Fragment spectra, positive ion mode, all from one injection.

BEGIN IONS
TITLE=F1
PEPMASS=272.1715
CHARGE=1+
60.0560 13
70.0654 76 C4H8N+
84.0808 10 C5H10N+
86.0964 23 C5H12N+
112.0868 15 C5H10N3+
116.0705 26 C5H10NO2+
143.1029 11
157.1083 10 C6H13N4O+
175.1189 39 C6H15N4O2+ (C5H7NO lost)
213.1240 18 C10H17N2O3+ (CH5N3 lost)
226.1400 11
254.1343 13
255.1451 14 C11H19N4O3+ (NH3 lost)
272.1711 100 C11H22N5O3+ precursor
END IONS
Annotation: Likely Prolylarginine, N=C(N)NCCCC(NC(=O)C1CCCN1)C(=O)O or a close isomer (C11H21N5O3, [M+H]+). Likely class: Carboxylic acids and derivatives. Estimated probability 0.74. Observed at 0.3 min.
Possible structures for C11H21N5O3 [M+H]+ (probability): NC(N)=NCCCC(N)C(=O)N1CCCC1C(=O)O: 26% | Prolylarginine, N=C(N)NCCCC(NC(=O)C1CCCN1)C(=O)O: 11% | not listed: 63%

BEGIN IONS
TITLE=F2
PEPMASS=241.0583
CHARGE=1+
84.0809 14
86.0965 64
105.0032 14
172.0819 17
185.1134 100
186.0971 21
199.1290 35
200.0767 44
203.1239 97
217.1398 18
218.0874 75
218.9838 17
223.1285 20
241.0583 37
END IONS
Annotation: Low-mass fragments fit 86.0965 C5H12N+, 84.0809 C5H10N+. Often a marker: 86.0965 (leucine or isoleucine immonium); isomers are possible. Observed at 0.3 min.

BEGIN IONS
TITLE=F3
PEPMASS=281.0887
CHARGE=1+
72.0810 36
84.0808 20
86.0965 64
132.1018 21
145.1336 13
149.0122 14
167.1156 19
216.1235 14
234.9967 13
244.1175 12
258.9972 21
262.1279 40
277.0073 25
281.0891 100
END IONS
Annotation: Low-mass fragments fit 145.1336 C7H17N2O+, 132.1018 C6H14NO2+, 86.0965 C5H12N+, 84.0808 C5H10N+, 72.0810 C4H10N+. Often a marker: 86.0965 (leucine or isoleucine immonium), 84.0808 (lysine or pipecolate immonium); isomers are possible. Observed at 0.3 min.

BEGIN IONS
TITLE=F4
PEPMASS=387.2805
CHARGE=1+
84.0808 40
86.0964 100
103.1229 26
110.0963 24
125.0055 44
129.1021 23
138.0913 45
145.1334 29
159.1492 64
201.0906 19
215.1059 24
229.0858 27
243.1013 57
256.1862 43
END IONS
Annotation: Low-mass fragments fit 159.1492 C8H19N2O+, 145.1334 C7H17N2O+, 138.0913 C8H12NO+, 129.1021 C6H13N2O+, 110.0963 C7H12N+, 103.1229 C5H15N2+, 86.0964 C5H12N+, 84.0808 C5H10N+. Often a marker: 86.0964 (leucine or isoleucine immonium), 84.0808 (lysine or pipecolate immonium); isomers are possible. Observed at 0.3 min.

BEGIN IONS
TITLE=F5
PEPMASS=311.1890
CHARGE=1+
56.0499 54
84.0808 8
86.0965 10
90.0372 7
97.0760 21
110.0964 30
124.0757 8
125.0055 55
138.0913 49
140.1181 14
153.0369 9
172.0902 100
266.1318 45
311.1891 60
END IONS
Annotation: Candidate ion formulas, none certain: C15H27N4OS+ 0.25. Mass differences fit C2H7N to 266.1318. Low-mass fragments fit 140.1181 C7H14N3+, 138.0913 C8H12NO+, 124.0757 C7H10NO+, 110.0964 C7H12N+, 97.0760 C5H9N2+, 86.0965 C5H12N+, 84.0808 C5H10N+, 56.0499 C3H6N+. Observed at 0.4 min.

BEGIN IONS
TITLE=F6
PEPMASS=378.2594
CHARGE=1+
84.0809 58 C5H10N+
86.0965 84 C5H12N+
103.1229 15 C5H15N2+
164.1069 17 C10H14NO+
181.1334 18 C10H17N2O+
194.1174 23 C11H16NO2+
211.1441 21
212.1283 12
216.2072 28 C11H26N3O+
294.2168 100 C16H28N3O2+ (CH8O4 lost)
306.2165 25 C17H28N3O2+ (H8O4 lost)
324.2277 78 C17H30N3O3+ (3 H2O lost)
342.2388 24 C17H32N3O4+ (2 H2O lost)
378.2599 13 C17H36N3O6+ precursor
END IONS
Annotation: C17H36N3O6+; most likely C17H35N3O6 as [M+H]+. No structure assigned. A better scan would help confirm this. Estimated probability 0.86. Observed at 0.4 min.

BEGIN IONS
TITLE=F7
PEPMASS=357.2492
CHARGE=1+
70.0653 3
84.0808 11 C5H10N+
86.0964 17 C5H12N+
116.0705 8 C5H10NO2+
129.1021 100 C6H13N2O+
130.1057 2
131.1177 3
187.0533 2
197.1646 3
229.1546 1
242.1501 3
242.1860 16 C12H24N3O2+
244.1651 2
357.2498 3 C17H33N4O4+ precursor
END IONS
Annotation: Tentatively Lys-Leu-Pro, CC(C)CC(NC(=O)C(N)CCCCN)C(=O)N1CCCC1C(=O)O or a related isomer (C17H32N4O4, [M+H]+). Likely class: Carboxylic acids and derivatives. Estimated probability 0.51. Observed at 0.4 min.
Possible structures for C17H32N4O4 [M+H]+ (probability): Lys-Leu-Pro, CC(C)CC(NC(=O)C(N)CCCCN)C(=O)N1CCCC1C(=O)O: 11% | Lys-Ile-Pro, CCC(C)C(NC(=O)C(N)CCCCN)C(=O)N1CCCC1C(=O)O: 11% | not listed: 78%

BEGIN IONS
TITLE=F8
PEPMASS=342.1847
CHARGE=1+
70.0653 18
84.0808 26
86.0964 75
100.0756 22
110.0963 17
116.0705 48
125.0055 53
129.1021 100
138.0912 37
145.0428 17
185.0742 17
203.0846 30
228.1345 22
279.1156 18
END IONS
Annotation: Candidate ion formulas, none certain: C16H28N3O3S+ 0.70. If right, neutral C16H27N3O3S, [M+H]+. If C16H28N3O3S+: assigned ions: 279.1156 C14H19N2O2S+, 228.1345 C10H18N3O3+, 203.0846 C8H15N2O2S+, 185.0742 C8H13N2OS+, 145.0428 C5H9N2OS+, 138.0912 C8H12NO+, 129.1021 C6H13N2O+, 125.0055 C6H5OS+, 116.0705 C5H10NO2+, 110.0963 C7H12N+, 100.0756 C5H10NO+, 86.0964 C5H12N+, 84.0808 C5H10N+, 70.0653 C4H8N+. Observed at 0.4 min.

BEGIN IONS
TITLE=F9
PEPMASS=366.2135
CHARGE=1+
86.0964 30 C5H12N+
110.0712 87 C5H8N3+
122.0599 8 C7H8NO+
156.0767 8 C6H10N3O2+
166.0611 85 C7H8N3O2+
178.1338 15 C10H16N3+
223.1553 20 C11H19N4O+
234.1236 50 C12H16N3O2+
235.1193 17 C11H15N4O2+
251.1500 100 C12H19N4O2+
253.1292 8 C11H17N4O3+
281.1489 41 C14H21N2O4+ (C3H7N3 lost)
282.1523 14
329.1703 9
END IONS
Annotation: Tentatively CC(C)CC(N)C(=O)NC(Cc1cnc[nH]1)C(=O)N1CCCC1C(=O)O or a related isomer (C17H27N5O4, [M+H]+). Estimated probability 0.52. Observed at 0.4 min.
Possible structures for C17H27N5O4 [M+H]+ (probability): CC(C)CC(N)C(=O)NC(Cc1cnc[nH]1)C(=O)N1CCCC1C(=O)O: 39% | CCC(C)C(N)C(=O)NC(Cc1cnc[nH]1)C(=O)N1CCCC1C(=O)O: 17% | not listed: 44%

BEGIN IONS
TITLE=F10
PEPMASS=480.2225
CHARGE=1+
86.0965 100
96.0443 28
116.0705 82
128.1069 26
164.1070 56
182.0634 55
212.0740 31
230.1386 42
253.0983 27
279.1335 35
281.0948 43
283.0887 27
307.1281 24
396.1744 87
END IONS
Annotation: Low-mass fragments fit 164.1070 C10H14NO+, 128.1069 C7H14NO+, 116.0705 C5H10NO2+, 96.0443 C5H6NO+, 86.0965 C5H12N+. Often a marker: 86.0965 (leucine or isoleucine immonium); isomers are possible. Observed at 0.5 min.

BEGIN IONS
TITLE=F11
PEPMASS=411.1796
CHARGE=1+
72.0810 41 C4H10N+
124.0756 15 C7H10NO+
145.0429 22 C5H9N2OS+
150.0583 20 C5H12NO2S+
150.0913 57 C9H12NO+
180.1018 24 C10H14NO2+
198.1123 16 C10H16NO3+
216.1230 36 C10H18NO4+
228.0687 24
249.1263 20 C10H21N2O3S+
284.1422 19
327.1367 100 C15H23N2O4S+ (CH8O4 lost)
357.1478 47 C16H25N2O5S+ (3 H2O lost)
375.1583 37 C16H27N2O6S+ (2 H2O lost)
END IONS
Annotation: C16H31N2O8S+; most likely C16H30N2O8S as [M+H]+. No structure assigned. Estimated probability 0.85. Observed at 0.5 min.
Possible structures for C16H30N2O8S [M+H]+ (probability): CSCCC(NC(=O)C(NCC(=O)C(O)C(O)C(O)CO)C(C)C)C(=O)O (in silico): 9% | CSCCC(NC(=O)C(NCC1(O)OCC(O)C(O)C1O)C(C)C)C(=O)O (in silico): 4% | not listed: 87%

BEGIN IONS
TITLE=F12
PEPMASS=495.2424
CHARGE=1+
81.0336 19 C5H5O+
82.0652 33 C5H8N+
84.0808 100 C5H10N+
86.0964 28 C5H12N+
129.1021 18 C6H13N2O+
130.0650 21 C9H8N+
164.1069 23 C10H14NO+
207.1126 16 C11H15N2O2+
230.1385 17 C11H20NO4+
242.1861 22 C12H24N3O2+
293.1489 20 C15H21N2O4+
314.1490 55 C17H20N3O3+
410.1919 22 C19H28N3O7+ (C4H7NO lost)
411.2018 56
END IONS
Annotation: Best ion formula, uncertain: C23H35N4O8+. A better scan would help confirm this. Estimated probability 0.70. Observed at 0.5 min.

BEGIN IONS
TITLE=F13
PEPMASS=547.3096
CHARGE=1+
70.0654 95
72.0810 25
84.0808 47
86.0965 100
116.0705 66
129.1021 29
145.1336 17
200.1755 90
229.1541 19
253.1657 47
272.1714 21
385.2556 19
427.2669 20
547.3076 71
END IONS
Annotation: Mass differences fit C6H10O5 to 385.2556. Low-mass fragments fit 145.1336 C7H17N2O+, 129.1021 C6H13N2O+, 116.0705 C5H10NO2+, 86.0965 C5H12N+, 84.0808 C5H10N+, 72.0810 C4H10N+, 70.0654 C4H8N+. Often a marker: 86.0965 (leucine or isoleucine immonium), 84.0808 (lysine or pipecolate immonium), 70.0654 (proline immonium); isomers are possible. Observed at 0.6 min.

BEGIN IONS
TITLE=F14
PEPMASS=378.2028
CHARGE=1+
70.0654 23 C4H8N+
72.0810 39 C4H10N+
84.0808 8 C5H10N+
86.0964 12 C5H12N+
116.0705 100 C5H10NO2+
120.0807 35 C8H10N+
129.1021 9 C6H13N2O+
136.0756 86 C8H10NO+
196.0603 9 C9H10NO4+
217.0973 9 C12H13N2O2+
235.1436 41 C13H19N2O2+
245.0920 5 C13H13N2O3+
262.1182 10 C13H16N3O3+
263.1408 9
END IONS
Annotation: Tentatively Tyr-Val-Pro, CC(C)C(NC(=O)C(N)Cc1ccc(O)cc1)C(=O)N1CCCC1C(=O)O or a related isomer (C19H27N3O5, [M+H]+). Likely class: Carboxylic acids and derivatives. Estimated probability 0.52. Observed at 0.6 min.
Possible structures for C19H27N3O5 [M+H]+ (probability): Val-Tyr-Pro, CC(C)C(N)C(=O)NC(Cc1ccc(O)cc1)C(=O)N1CCCC1C(=O)O: 27% | Tyr-Val-Pro, CC(C)C(NC(=O)C(N)Cc1ccc(O)cc1)C(=O)N1CCCC1C(=O)O: 20% | not listed: 53%

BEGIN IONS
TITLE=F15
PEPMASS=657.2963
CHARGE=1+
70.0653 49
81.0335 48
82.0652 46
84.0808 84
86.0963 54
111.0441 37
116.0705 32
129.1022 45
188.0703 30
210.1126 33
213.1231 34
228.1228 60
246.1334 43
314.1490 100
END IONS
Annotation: Candidate ion formulas, none certain: C29H45N4O13+ 0.08. Low-mass fragments fit 129.1022 C6H13N2O+, 116.0705 C5H10NO2+, 111.0441 C6H7O2+, 86.0963 C5H12N+, 84.0808 C5H10N+, 82.0652 C5H8N+, 81.0335 C5H5O+, 70.0653 C4H8N+. Often a marker: 86.0963 (leucine or isoleucine immonium), 84.0808 (lysine or pipecolate immonium), 70.0653 (proline immonium); isomers are possible. Observed at 0.6 min.

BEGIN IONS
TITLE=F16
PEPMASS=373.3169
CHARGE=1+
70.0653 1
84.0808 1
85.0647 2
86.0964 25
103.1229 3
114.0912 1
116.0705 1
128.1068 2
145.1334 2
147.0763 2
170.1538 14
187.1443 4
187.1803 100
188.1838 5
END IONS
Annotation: Candidate ion formulas, none certain: C19H41N4O3+ 0.65. If right, neutral C19H40N4O3, [M+H]+. If C19H41N4O3+: fragments: 187.1803 C10H23N2O+, 187.1443 C9H19N2O2+, 170.1538 C10H20NO+, 86.0964 C5H12N+. Observed at 0.6 min.

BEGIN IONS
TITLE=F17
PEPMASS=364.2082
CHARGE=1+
86.0964 95 C5H12N+
122.0599 14 C7H8NO+
127.1228 59 C7H15N2+
151.1228 24 C9H15N2+
164.1068 34 C10H14NO+
168.0653 18 C8H10NO3+
199.1438 34 C10H19N2O2+
203.1388 33 C9H19N2O3+
218.1385 14 C10H20NO4+
227.1389 30 C11H19N2O3+
244.1652 44 C11H22N3O3+
269.1485 15 C13H21N2O4+ (C2H9NO3 lost)
281.1488 100 C14H21N2O4+ (CH9NO3 lost)
329.1702 15 C15H25N2O6+ (H2O + NH3 lost)
END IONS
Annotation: Best ion formula, uncertain: C15H30N3O7+. Estimated probability 0.69. Observed at 0.6 min.

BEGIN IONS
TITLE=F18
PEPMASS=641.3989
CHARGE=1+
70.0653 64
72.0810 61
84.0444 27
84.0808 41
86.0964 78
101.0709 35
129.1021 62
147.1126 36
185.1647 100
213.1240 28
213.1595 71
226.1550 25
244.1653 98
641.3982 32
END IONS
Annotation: Low-mass fragments fit 147.1126 C6H15N2O2+, 129.1021 C6H13N2O+, 101.0709 C4H9N2O+, 86.0964 C5H12N+, 84.0808 C5H10N+, 84.0444 C4H6NO+, 72.0810 C4H10N+, 70.0653 C4H8N+. Often a marker: 86.0964 (leucine or isoleucine immonium), 84.0808 (lysine or pipecolate immonium), 84.0444 (glutamate or glutamine fragment); isomers are possible. Observed at 0.6 min.

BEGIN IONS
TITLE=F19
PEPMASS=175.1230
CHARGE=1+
57.0702 3
60.0560 8
70.0653 17 C4H8N+
72.0809 8 C4H10N+
84.0808 6 C5H10N+ (C6H5N lost)
86.0964 19 C5H12N+ (C6H3N lost)
90.0549 5
100.0756 23
116.0705 8
120.0807 5 C8H10N+ (C3H5N lost)
129.1026 5
148.1119 100 C10H14N+ (HCN lost)
149.1156 5
175.1227 58 C11H15N2+ precursor
END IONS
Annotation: C11H15N2+; most likely C11H14N2 as [M+H]+. No structure assigned. A better scan would help confirm this. Estimated probability 0.78. Observed at 0.7 min.

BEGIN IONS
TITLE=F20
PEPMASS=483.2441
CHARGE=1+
70.0654 46 C4H8N+
72.0810 98 C4H10N+
84.0808 40 C5H10N+
86.0964 100 C5H12N+
116.0705 81 C5H10NO2+
120.0807 52 C8H10N+
164.1069 32 C10H14NO+
187.1802 26 C10H23N2O+
196.1332 27 C11H18NO2+
209.1282 74 C11H17N2O2+
229.1544 30 C11H21N2O3+
231.1704 69 C11H23N2O3+
239.1384 26 C12H19N2O3+
320.1608 54 C16H22N3O4+
END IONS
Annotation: Best ion formula, uncertain: C22H35N4O8+. Estimated probability 0.63. Observed at 0.7 min.

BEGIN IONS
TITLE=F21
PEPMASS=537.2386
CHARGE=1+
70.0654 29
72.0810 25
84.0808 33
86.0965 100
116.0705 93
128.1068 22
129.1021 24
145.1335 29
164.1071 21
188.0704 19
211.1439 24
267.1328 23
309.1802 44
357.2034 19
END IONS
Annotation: Candidate ion formulas, none certain: C33H33N2O5+ 0.10; C21H37N4O12+ 0.10. Low-mass fragments fit 164.1071 C10H14NO+, 145.1335 C7H17N2O+, 129.1021 C6H13N2O+, 128.1068 C7H14NO+, 116.0705 C5H10NO2+, 86.0965 C5H12N+, 84.0808 C5H10N+, 72.0810 C4H10N+, 70.0654 C4H8N+. Often a marker: 86.0965 (leucine or isoleucine immonium), 84.0808 (lysine or pipecolate immonium), 70.0654 (proline immonium); isomers are possible. Observed at 0.7 min.

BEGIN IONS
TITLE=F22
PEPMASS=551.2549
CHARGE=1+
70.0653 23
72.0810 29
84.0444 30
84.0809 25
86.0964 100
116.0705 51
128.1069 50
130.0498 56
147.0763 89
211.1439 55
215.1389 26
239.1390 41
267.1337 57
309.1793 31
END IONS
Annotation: Candidate ion formulas, none certain: C22H39N4O12+ 0.24. Low-mass fragments fit 147.0763 C5H11N2O3+, 130.0498 C5H8NO3+, 128.1069 C7H14NO+, 116.0705 C5H10NO2+, 86.0964 C5H12N+, 84.0809 C5H10N+, 84.0444 C4H6NO+, 72.0810 C4H10N+, 70.0653 C4H8N+. Often a marker: 86.0964 (leucine or isoleucine immonium), 84.0809 (lysine or pipecolate immonium), 84.0444 (glutamate or glutamine fragment); isomers are possible. Observed at 0.7 min.

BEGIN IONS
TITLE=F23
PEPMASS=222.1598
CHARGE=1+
70.0654 29 C4H8N+
72.0810 6 C4H10N+
84.0808 9 C5H10N+
86.0964 24 C5H12N+
95.0602 6 C5H7N2+
116.0705 6
120.0807 42 C8H10N+
163.1229 20 C10H15N2+ (C2H5NO lost)
166.0862 20
177.1021 7 C10H13N2O+ (C2H7N lost)
180.1494 12 C10H18N3+ (C2H2O lost)
188.0818 9
216.0770 5
222.1601 100 C12H20N3O+ precursor
END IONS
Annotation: Best ion formula, uncertain: C12H20N3O+. Estimated probability 0.55. Observed at 0.7 min.

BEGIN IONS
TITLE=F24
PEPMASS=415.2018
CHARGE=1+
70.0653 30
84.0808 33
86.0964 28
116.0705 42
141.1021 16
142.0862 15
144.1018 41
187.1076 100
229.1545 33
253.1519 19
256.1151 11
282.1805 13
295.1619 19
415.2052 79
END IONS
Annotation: Low-mass fragments fit 144.1018 C7H14NO2+, 142.0862 C7H12NO2+, 141.1021 C7H13N2O+, 116.0705 C5H10NO2+, 86.0964 C5H12N+, 84.0808 C5H10N+, 70.0653 C4H8N+. Often a marker: 86.0964 (leucine or isoleucine immonium), 84.0808 (lysine or pipecolate immonium), 70.0653 (proline immonium); isomers are possible. Observed at 0.8 min.

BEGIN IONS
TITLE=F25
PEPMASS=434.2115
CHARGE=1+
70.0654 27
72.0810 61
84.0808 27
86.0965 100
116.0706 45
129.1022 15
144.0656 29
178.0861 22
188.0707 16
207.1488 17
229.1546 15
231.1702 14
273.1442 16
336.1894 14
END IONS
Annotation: C21H29N4O6+; most likely C21H28N4O6 as [M+H]+. No structure assigned. What was isolated is the M+1 isotope of that ion. Estimated probability 0.74. Observed at 0.8 min.

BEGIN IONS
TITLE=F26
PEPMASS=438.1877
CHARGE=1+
72.0810 35 C4H10N+
84.0808 37 C5H10N+
86.0965 100 C5H12N+
120.0807 56 C8H10N+
122.0600 31 C7H8NO+
136.0756 36 C8H10NO+
144.0808 35 C10H10N+
156.0808 31 C11H10N+
164.1071 40 C10H14NO+
188.0705 38 C11H10NO2+
210.0913 31 C14H12NO+
258.1120 36 C15H16NO3+
354.1438 56 C19H20N3O4+ (CH8O4 lost)
373.1761 36
END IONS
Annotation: Best ion formula, uncertain: C20H28N3O8+. A better scan would help confirm this. Estimated probability 0.54. Observed at 0.8 min.

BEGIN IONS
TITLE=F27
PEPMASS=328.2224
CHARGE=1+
70.0654 23 C4H8N+
72.0810 22 C4H10N+
86.0964 85 C5H12N+
87.0997 3
116.0705 100 C5H10NO2+
117.0738 2
120.0807 3
158.0270 2
162.0763 2
185.1647 53 C10H21N2O+
186.1680 2
213.1247 5
213.1596 19 C11H21N2O2+
214.1268 6
END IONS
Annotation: Tentatively Leu-Val-Pro, CC(C)CC(N)C(=O)NC(C(=O)N1CCCC1C(=O)O)C(C)C or a related isomer (C16H29N3O4, [M+H]+). Likely class: Carboxylic acids and derivatives. Estimated probability 0.52. Observed at 0.8 min.
Possible structures for C16H29N3O4 [M+H]+ (probability): Ile-Val-Pro, CCC(C)C(N)C(=O)NC(C(=O)N1CCCC1C(=O)O)C(C)C: 10% | Val-Ile-Pro, CCC(C)C(NC(=O)C(N)C(C)C)C(=O)N1CCCC1C(=O)O: 8% | Leu-Val-Pro, CC(C)CC(N)C(=O)NC(C(=O)N1CCCC1C(=O)O)C(C)C: 6% | Val-Leu-Pro, CC(C)CC(NC(=O)C(N)C(C)C)C(=O)N1CCCC1C(=O)O: 4% | not listed: 72%

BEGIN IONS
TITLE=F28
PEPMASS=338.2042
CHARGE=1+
70.0653 20 C4H8N+
72.0809 24 C4H10N+
84.0808 29 C5H10N+
86.0964 33 C5H12N+
112.0368 19 C3H7NNaO2+
120.0807 37 C8H10N+
129.1021 13 C6H13N2O+
130.0862 12 C6H12NO2+
136.0756 36 C8H10NO+
164.0682 19 C7H11NNaO2+
166.0860 15 C9H12NO2+
193.0969 18
267.1672 17 C12H24N2NaO3+ (C3H5NO lost)
338.2048 100 C15H29N3NaO4+ precursor
END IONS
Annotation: Best ion formula, uncertain: C15H29N3NaO4+. Estimated probability 0.69. Observed at 0.8 min.

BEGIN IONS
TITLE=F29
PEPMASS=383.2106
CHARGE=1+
70.0653 17 C4H8N+
84.0808 100 C5H10N+
86.0964 30 C5H12N+
110.0963 27 C7H12N+
125.0054 47 C6H5OS+
138.0912 50 C8H12NO+
145.1334 58 C7H17N2O+
170.0633 13 C8H12NOS+
174.1124 18 C8H16NO3+
200.1212 59 C9H18N3S+
213.1233 14 C10H17N2O3+
294.1627 28 C15H24N3OS+ (C3H7NO2 lost)
339.2212 51 C17H31N4OS+ (CO2 lost)
383.2114 27 C18H31N4O3S+ precursor
END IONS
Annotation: C18H31N4O3S+; most likely C18H30N4O3S as [M+H]+. No structure assigned. Likely class: Organonitrogen compounds. Estimated probability 0.89. Observed at 0.8 min.

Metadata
Organism or sample type: Homo sapiens
Instrument: Q Exactive
Study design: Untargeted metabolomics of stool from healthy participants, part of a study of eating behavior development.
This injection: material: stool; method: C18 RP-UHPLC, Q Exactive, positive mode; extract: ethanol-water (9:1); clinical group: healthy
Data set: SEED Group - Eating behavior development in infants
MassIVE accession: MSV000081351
